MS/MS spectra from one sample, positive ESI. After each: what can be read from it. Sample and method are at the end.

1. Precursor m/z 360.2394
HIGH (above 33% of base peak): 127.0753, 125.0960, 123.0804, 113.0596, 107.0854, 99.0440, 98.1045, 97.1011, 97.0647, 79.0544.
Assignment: Ion formula probably C18H34NO6+. Elutes at 4.0 min.
Annotated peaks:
79.0544 C6H7+
97.0647 C6H9O+
97.1011 C7H13+
99.0440 C5H7O2+
107.0854 C8H11+
113.0596 C6H9O2+
125.0960 C8H13O+
127.0753 C7H11O2+

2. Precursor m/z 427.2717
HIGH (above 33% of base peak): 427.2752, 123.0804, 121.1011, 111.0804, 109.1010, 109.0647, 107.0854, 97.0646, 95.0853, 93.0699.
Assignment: Small ions: 111.0804 C7H11O+, 109.1010 C8H13+, 109.0647 C7H9O+, 107.0854 C8H11+, 97.0646 C6H9O+, 95.0853 C7H11+, 93.0699 C7H9+. No formula scored well. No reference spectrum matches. Elutes at 4.1 min.

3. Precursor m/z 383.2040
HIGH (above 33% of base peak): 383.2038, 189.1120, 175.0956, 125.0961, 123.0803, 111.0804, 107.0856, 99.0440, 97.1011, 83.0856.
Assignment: Ion formula probably C18H32NaO7+. This ion alone may not settle the call. Elutes at 4.1 min.
Annotated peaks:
83.0856 C6H11+
97.1011 C7H13+
99.0440 C5H7O2+
107.0856 C8H11+
111.0804 C7H11O+
125.0961 C8H13O+
175.0956 C8H15O4+
189.1120 C9H17O4+
383.2038 C18H32NaO7+ (precursor)

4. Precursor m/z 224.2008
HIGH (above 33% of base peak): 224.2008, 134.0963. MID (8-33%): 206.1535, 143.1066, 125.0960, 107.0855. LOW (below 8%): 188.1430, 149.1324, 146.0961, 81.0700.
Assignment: Ion formula probably C14H26NO+. Elutes at 4.0 min.

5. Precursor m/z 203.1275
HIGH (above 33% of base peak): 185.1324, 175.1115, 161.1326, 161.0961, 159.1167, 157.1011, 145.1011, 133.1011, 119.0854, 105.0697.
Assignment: Ion formula probably C10H19O4+. A better scan would help confirm this. Elutes at 3.9 min.

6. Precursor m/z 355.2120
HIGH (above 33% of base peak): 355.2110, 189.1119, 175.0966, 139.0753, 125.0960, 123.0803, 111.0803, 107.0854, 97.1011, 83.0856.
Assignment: Ion formula probably C19H31O6+. Elutes at 3.9 min.
Annotated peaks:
83.0856 C6H11+
97.1011 C7H13+
107.0854 C8H11+
111.0803 C7H11O+
125.0960 C8H13O+
139.0753 C8H11O2+
175.0966 C8H15O4+
189.1119 C9H17O4+
355.2110 C19H31O6+ (precursor)

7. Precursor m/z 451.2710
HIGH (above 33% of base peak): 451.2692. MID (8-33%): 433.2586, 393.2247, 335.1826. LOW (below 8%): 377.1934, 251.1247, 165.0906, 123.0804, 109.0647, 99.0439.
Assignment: Small ions: 109.0647 C7H9O+, 99.0439 C5H7O2+. No formula scored well. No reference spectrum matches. Elutes at 4.0 min.

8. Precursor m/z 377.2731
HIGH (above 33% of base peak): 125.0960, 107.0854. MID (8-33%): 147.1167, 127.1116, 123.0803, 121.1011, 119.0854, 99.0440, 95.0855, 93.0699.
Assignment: Small ions: 147.1167 C11H15+, 127.1116 C8H15O+, 125.0960 C8H13O+, 119.0854 C9H11+, 107.0854 C8H11+, 99.0440 C5H7O2+, 95.0855 C7H11+, 93.0699 C7H9+. Ranked ion formulas (unconfirmed): C20H41O4S+, score 0.28. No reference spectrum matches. Elutes at 4.1 min.

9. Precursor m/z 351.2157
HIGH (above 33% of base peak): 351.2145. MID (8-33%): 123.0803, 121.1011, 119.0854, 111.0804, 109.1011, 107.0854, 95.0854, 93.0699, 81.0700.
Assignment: Likely formula C18H32O5 ([M+Na]+, ion C18H32NaO5+). This ion alone may not settle the call. Elutes at 4.0 min.
Annotated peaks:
81.0700 C6H9+
93.0699 C7H9+
95.0854 C7H11+
107.0854 C8H11+
109.1011 C8H13+
111.0804 C7H11O+
119.0854 C9H11+
351.2145 C18H32NaO5+ (precursor)

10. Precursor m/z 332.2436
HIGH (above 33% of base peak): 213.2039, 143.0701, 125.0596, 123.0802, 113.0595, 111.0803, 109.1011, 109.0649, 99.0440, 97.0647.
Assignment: Ion formula probably C17H34NO5+. A better scan would help confirm this. Elutes at 3.9 min.
Annotated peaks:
97.0647 C6H9O+
99.0440 C5H7O2+
109.0649 C7H9O+
109.1011 C8H13+
111.0803 C7H11O+
113.0595 C6H9O2+
125.0596 C7H9O2+
143.0701 C7H11O3+

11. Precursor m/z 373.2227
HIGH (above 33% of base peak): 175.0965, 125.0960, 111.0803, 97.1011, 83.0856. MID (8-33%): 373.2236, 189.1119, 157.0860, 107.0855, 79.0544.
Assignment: Ion formula probably C19H33O7+. A better scan would help confirm this. Elutes at 3.9 min.
Annotated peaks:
79.0544 C6H7+
83.0856 C6H11+
97.1011 C7H13+
107.0855 C8H11+
111.0803 C7H11O+
125.0960 C8H13O+
157.0860 C8H13O3+
175.0965 C8H15O4+
189.1119 C9H17O4+
373.2236 C19H33O7+ (precursor)

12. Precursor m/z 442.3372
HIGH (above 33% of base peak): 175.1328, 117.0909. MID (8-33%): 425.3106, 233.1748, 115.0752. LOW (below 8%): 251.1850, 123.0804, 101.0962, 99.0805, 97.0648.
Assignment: [M+NH4]+ of C21H44O8; probably PPG (7), CC(O)COC(C)COC(C)COC(C)COC(C)COC(C)COC(C)CO or a near isomer. Class: Organooxygen compounds. Elutes at 4.0 min.
Ranked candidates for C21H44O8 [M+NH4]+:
PPG (7), CC(O)COC(C)COC(C)COC(C)COC(C)COC(C)COC(C)CO 0.43
OCCCOCCCOCCCOCCCOCCCOCCCOCCCO 0.10
CC(O)COCC(C)OCC(C)OCC(C)OCC(C)OCC(C)OCC(C)O 0.07
not listed 0.40
Annotated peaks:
99.0805 C6H11O+
101.0962 C6H13O+
115.0752 C6H11O2+
117.0909 C6H13O2+
175.1328 C9H19O3+
233.1748 C12H25O4+
251.1850 C12H27O5+
425.3106 C21H45O8+ loss of NH3

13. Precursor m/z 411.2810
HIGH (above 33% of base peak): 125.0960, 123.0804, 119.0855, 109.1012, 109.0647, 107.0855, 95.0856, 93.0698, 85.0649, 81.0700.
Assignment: Small ions: 125.0960 C8H13O+, 119.0855 C9H11+, 109.1012 C8H13+, 109.0647 C7H9O+, 107.0855 C8H11+, 95.0856 C7H11+, 93.0698 C7H9+, 85.0649 C5H9O+, 81.0700 C6H9+. No formula scored well. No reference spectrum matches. Elutes at 4.0 min.

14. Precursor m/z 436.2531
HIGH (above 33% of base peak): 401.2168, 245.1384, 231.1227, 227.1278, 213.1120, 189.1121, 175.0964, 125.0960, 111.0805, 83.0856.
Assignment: Ion formula probably C20H38NO9+. Elutes at 4.1 min.
Annotated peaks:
83.0856 C6H11+
111.0805 C7H11O+
125.0960 C8H13O+
175.0964 C8H15O4+
189.1121 C9H17O4+
213.1120 C11H17O4+
227.1278 C12H19O4+
231.1227 C11H19O5+
245.1384 C12H21O5+
401.2168 C20H33O8+ loss of H2O + NH3

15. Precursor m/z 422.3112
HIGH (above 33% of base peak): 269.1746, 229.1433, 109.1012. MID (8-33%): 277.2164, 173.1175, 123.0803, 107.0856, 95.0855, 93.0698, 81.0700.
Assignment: Tentatively the lipid MG 18:1;O3 (C21H40O7, [M+NH4]+). Elutes at 4.0 min.
Annotated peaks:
81.0700 C6H9+
93.0698 C7H9+
95.0855 C7H11+
107.0856 C8H11+
109.1012 C8H13+
173.1175 C9H17O3+
229.1433 C12H21O4+
277.2164 C18H29O2+

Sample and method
Study organism: Homo sapiens
Acquired on: Q Exactive
Study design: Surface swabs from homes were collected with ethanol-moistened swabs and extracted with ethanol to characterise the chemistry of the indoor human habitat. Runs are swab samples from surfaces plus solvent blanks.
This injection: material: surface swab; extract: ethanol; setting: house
Study: Homechem LCMS data
Tags: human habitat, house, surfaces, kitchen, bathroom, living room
